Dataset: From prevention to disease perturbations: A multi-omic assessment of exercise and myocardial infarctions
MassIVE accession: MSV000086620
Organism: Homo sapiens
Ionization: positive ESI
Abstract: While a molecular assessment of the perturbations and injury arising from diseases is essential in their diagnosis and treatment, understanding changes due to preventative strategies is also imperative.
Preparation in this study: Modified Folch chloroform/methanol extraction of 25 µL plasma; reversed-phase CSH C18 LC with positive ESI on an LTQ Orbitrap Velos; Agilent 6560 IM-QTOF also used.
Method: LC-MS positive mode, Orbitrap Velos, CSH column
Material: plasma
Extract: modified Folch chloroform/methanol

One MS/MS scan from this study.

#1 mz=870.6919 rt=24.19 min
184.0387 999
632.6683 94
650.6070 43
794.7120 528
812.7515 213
Ion C50H97NO8P+, likely [M+H]+ of C50H96NO8P; structure open. This scan alone may not settle the call. Confidence 0.85.
Annotated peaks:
  184.0387: C11H6NO2+
  632.6683: C43H86NO+
  650.6070: C41H80NO4+
